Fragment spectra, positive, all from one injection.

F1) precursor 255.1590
strong (>30%): 195.138 [C12H19O2+ loss of C2H4O2]
medium (5-30%): 109.101 [C8H13+] 196.141 139.075 [C8H11O2+] 151.148 [C11H19+] 149.133 [C11H17+] 255.159 [C14H23O4+ precursor] 167.143 [C11H19O+ loss of C3H4O3] 137.096 [C9H13O+] 232.928 95.086 [C7H11+]
weak (<5%): 135.080 [C9H11O+] 191.143 [C13H19O+ loss of CH2O2 + H2O] 125.096 [C8H13O+] 193.162 250.938 153.091 111.081
Assignment: C14H23O4+; most likely C14H22O4 as [M+H]+. No structure assigned. tR 4.1 min.

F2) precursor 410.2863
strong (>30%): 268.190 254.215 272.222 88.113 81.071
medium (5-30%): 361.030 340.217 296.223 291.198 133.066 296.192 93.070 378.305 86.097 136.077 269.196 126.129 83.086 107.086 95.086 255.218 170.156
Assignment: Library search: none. No confident formula. Low-mass fragments fit 136.077 C8H10NO+, 107.086 C8H11+, 95.086 C7H11+, 93.070 C7H9+, 88.113 C5H14N+, 86.097 C5H12N+, 83.086 C6H11+. tR 4.2 min.

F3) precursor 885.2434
strong (>30%): 885.243 [C40H46NaO21+ precursor] 343.079 [C16H16NaO7+] 177.055 [C10H9O3+]
medium (5-30%): 199.037 [C10H8NaO3+] 145.030 344.090 [C18H16O7+•] 385.096 579.161 [C32H28NaO9+]
weak (<5%): 597.169 [C23H33O18+] 149.023 [C8H5O3+] 329.089 [C14H17O9+] 259.061 [C14H11O5+] 178.060 109.029 200.042 701.061 598.173 91.929 213.134
Assignment: Tentatively COc1cc(C=CC(=O)OCC2OC(COC(C)=O)(OC3OC(COC(C)=O)C(O)C(OC(C)=O)C3OC(C)=O)C(OC(=O)C=Cc3ccc(O)c(OC)c3)C2O)ccc1O or a related isomer (C40H46O21, [M+Na]+). Likely class: Carboxylic acids and derivatives. tR 4.2 min.
Possible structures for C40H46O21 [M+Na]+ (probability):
- 0.30 COc1cc(C=CC(=O)OCC2OC(COC(C)=O)(OC3OC(COC(C)=O)C(OC(C)=O)C(O)C3OC(C)=O)C(OC(=O)C=Cc3ccc(O)c(OC)c3)C2O)ccc1O
- 0.19 COc1cc(C=CC(=O)OCC2OC(COC(C)=O)(OC3OC(COC(C)=O)C(O)C(OC(C)=O)C3OC(C)=O)C(OC(=O)C=Cc3ccc(O)c(OC)c3)C2O)ccc1O
- 0.12 COc1cc(C=CC(=O)OCC2OC(COC(C)=O)(OC3OC(COC(C)=O)C(OC(C)=O)C(OC(C)=O)C3O)C(OC(=O)C=Cc3ccc(O)c(OC)c3)C2O)ccc1O
- 0.06 COc1cc(C=CC(=O)OCC2OC(CO)(OC3OC(COC(C)=O)C(OC(C)=O)C(OC(C)=O)C3OC(C)=O)C(OC(=O)C=Cc3ccc(O)c(OC)c3)C2O)ccc1O
- 0.33 none of these

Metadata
Organism: Zea mays with Bacillus subtilis
Acquired on: Q-Exactive
Preparation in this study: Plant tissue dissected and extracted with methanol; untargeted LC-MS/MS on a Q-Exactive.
Treatment: Bacillus subtilis inoculation
Extract: methanol
Material: corn plant tissue
Data set: Corn-Bacillus Interaction V
Accession: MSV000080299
